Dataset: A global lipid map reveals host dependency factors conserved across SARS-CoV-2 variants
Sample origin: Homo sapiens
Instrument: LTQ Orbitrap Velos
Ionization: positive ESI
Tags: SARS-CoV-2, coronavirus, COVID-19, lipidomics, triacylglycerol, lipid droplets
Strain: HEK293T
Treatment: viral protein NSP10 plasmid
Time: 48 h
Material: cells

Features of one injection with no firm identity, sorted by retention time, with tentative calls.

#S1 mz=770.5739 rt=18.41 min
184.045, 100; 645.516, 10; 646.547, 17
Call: Ion formula probably C43H81NO8P+. Class: Glycerophospholipids. Confidence 0.81.
Peaks:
  646.547 C41H75O3P+•

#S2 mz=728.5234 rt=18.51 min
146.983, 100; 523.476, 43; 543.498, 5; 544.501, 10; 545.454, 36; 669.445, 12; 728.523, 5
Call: C38H76NNaO8P+; most likely C38H76NO8P as [M+Na]+. No structure assigned. Class: Glycerophospholipids. Confidence 0.90.
Peaks:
  146.983 C2H5NaO4P+
  523.476 C33H63O4+
  728.523 C38H76NNaO8P+ (precursor)

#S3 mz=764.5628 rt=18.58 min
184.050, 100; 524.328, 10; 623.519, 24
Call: Ion formula probably C44H79NO7P+. A better scan would help confirm this. Confidence 0.72.
Peaks:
  524.328 C29H49O6P+•
  623.519 C38H72O4P+

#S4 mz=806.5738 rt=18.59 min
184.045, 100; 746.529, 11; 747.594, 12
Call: Ion formula probably C46H81NO8P+. Class: Glycerophospholipids. A better scan would help confirm this. Confidence 0.85.
Peaks:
  746.529 C44H75O7P+•

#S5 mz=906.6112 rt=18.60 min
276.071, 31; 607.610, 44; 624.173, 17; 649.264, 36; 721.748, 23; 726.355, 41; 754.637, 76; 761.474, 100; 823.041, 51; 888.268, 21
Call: Ion formula probably C47H89NO13P+. Some main peaks are unassigned, so the spectrum may be mixed.

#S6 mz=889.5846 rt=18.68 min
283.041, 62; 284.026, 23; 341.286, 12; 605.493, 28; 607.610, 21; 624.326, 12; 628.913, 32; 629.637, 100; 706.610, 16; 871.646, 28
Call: Ion formula probably C47H86O13P+. A better scan would help confirm this.

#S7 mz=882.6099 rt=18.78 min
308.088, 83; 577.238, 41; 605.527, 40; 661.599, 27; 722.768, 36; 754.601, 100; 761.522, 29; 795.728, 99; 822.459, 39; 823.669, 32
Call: Ion formula probably C45H89NO13P+. Another ion of the same compound would help confirm this.

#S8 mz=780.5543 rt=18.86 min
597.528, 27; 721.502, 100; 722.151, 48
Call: Ion formula probably C42H80NNaO8P+. A better scan would help confirm this.

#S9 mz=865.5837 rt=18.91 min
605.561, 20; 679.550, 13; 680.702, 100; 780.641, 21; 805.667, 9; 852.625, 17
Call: Ion formula probably C45H86O13P+. Another ion of the same compound would help confirm this. Some main peaks are unassigned, so the spectrum may be mixed.

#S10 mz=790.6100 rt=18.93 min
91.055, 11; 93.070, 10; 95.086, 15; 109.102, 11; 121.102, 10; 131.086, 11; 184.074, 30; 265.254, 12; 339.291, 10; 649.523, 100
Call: Small ions: 131.086 C10H11+, 121.102 C9H13+, 109.102 C8H13+, 95.086 C7H11+, 93.070 C7H9+, 91.055 C7H7+. Formula: undetermined. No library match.

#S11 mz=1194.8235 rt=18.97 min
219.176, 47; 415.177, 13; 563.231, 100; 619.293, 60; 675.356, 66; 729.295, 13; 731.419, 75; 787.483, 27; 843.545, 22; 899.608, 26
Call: Ion formula probably C73H112NO12+. Confidence 0.35.
Peaks:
  219.176 C15H23O+
  415.177 C23H27O7+
  675.356 C40H51O9+
  729.295 C41H45O12+
  731.419 C44H59O9+
  787.483 C48H67O9+
  843.545 C52H75O9+
  899.608 C56H83O9+

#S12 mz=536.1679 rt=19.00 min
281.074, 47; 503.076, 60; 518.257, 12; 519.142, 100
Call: Reads as siloxane background ion. A better scan would help confirm this. Confidence 0.93.

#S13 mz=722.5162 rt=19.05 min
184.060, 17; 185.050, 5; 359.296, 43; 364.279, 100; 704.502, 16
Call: Ion formula probably C41H73NO7P+. A better scan would help confirm this. Confidence 0.72.
Peaks:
  359.296 C24H39O2+

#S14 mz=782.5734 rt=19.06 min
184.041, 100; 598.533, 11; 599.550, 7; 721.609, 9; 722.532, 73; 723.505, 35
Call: Ion formula probably C44H81NO8P+. Some main peaks are unassigned, so the spectrum may be mixed.

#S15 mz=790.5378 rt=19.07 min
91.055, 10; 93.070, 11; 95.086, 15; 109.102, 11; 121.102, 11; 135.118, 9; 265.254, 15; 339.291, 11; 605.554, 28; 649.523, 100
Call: Small ions: 135.118 C10H15+, 121.102 C9H13+, 109.102 C8H13+, 95.086 C7H11+, 93.070 C7H9+, 91.055 C7H7+. Formula: undetermined. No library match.

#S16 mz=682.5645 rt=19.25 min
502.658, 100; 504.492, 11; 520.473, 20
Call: Ion formula probably C40H76NO7+. A better scan would help confirm this. Some main peaks are unassigned, so the spectrum may be mixed.

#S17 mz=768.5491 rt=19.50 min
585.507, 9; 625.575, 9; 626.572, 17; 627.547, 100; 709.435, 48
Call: The ion is C43H77NO8P+. What was isolated is the M+2 isotope of that ion.

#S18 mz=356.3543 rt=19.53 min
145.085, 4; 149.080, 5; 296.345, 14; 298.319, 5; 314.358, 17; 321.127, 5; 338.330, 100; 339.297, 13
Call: Ion formula probably C22H46NO2+. Some main peaks are unassigned, so the spectrum may be mixed.

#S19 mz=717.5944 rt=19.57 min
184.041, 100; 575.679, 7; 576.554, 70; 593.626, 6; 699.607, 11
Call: Likely the lipid SM 35:1;O2 (C40H81N2O6P, [M+H]+). A better scan would help confirm this. Confidence 0.76.

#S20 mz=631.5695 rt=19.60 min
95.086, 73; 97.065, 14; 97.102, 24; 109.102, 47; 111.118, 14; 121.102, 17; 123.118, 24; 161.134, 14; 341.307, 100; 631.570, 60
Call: C41H75O4+; most likely C41H76O5 as [M+H-H2O]+. No structure assigned. Class: Glycerolipids. Confidence 0.91.
Peaks:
  95.086 C7H11+
  97.065 C6H9O+
  97.102 C7H13+
  109.102 C8H13+
  111.118 C8H15+
  121.102 C9H13+
  123.118 C9H15+
  161.134 C12H17+
  341.307 C21H41O3+
  631.570 C41H75O4+ (precursor)

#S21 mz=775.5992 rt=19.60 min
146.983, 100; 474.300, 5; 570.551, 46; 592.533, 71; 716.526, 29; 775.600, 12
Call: Ion formula probably C42H84N2O8P+. Class: Glycerophospholipids. A better scan would help confirm this. Confidence 0.73.
Peaks:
  474.300 C24H45NO6P+
  592.533 C37H70NO4+
  716.526 C39H75NO8P+ loss of C3H9N
  775.600 C42H84N2O8P+ (precursor)

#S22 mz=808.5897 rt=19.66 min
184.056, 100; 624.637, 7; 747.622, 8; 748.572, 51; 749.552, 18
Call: Ion formula probably C46H83NO8P+. A better scan would help confirm this.

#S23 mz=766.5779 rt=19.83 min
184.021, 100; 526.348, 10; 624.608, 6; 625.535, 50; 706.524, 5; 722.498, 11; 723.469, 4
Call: Ion formula probably C44H81NO7P+. Some main peaks are unassigned, so the spectrum may be mixed.

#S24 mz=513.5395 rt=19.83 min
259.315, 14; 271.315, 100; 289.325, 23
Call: Reads as inorganic or metal-containing ion. A better scan would help confirm this. Confidence 0.78.

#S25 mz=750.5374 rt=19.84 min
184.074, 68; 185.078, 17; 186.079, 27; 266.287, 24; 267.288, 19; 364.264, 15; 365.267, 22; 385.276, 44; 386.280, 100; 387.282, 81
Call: Formula: undetermined. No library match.

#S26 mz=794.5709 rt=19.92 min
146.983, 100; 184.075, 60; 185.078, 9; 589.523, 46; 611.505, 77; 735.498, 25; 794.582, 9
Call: Ion formula probably C43H82NNaO8P+. Class: Glycerophospholipids. Confidence 0.67.
Peaks:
  146.983 C2H5NaO4P+
  589.523 C38H69O4+
  735.498 C40H73NaO8P+ loss of C3H9N

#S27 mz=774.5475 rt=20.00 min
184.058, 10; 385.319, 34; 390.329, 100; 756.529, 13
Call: Ion formula probably C45H77NO7P+. Class: Glycerophospholipids. A better scan would help confirm this. Confidence 0.79.

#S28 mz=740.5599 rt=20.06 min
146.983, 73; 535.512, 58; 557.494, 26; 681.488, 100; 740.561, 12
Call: Tentatively the lipid PC O-32:1 (C40H80NO7P, [M+Na]+). Confidence 0.55.
Peaks:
  146.983 C2H5NaO4P+
  535.512 C35H67O3+
  681.488 C37H71NaO7P+ loss of C3H9N
  740.561 C40H80NNaO7P+ (precursor)

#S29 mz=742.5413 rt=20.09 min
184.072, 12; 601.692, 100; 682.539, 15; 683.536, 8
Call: Ion formula probably C41H77NO8P+. Some main peaks are unassigned, so the spectrum may be mixed.

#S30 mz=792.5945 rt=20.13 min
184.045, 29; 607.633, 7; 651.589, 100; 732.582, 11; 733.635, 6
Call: Ion formula probably C46H83NO7P+. Confidence 0.58.
Peaks:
  651.589 C41H80O3P+

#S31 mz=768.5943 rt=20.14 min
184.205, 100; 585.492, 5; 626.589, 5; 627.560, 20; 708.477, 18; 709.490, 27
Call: Ion formula probably C44H83NO7P+.

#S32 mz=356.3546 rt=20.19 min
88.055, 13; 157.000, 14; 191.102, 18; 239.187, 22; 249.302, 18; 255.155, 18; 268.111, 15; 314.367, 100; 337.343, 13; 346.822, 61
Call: Ion formula probably C22H46NO2+. Some main peaks are unassigned, so the spectrum may be mixed.

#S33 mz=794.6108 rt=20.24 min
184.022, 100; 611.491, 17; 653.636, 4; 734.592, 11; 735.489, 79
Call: Ion formula probably C46H85NO7P+. A better scan would help confirm this. Some main peaks are unassigned, so the spectrum may be mixed.

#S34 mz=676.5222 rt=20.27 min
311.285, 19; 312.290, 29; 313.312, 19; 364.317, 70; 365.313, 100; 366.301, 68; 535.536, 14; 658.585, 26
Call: Ion formula probably C37H73NO7P+. What was isolated is the M+2 isotope of that ion.
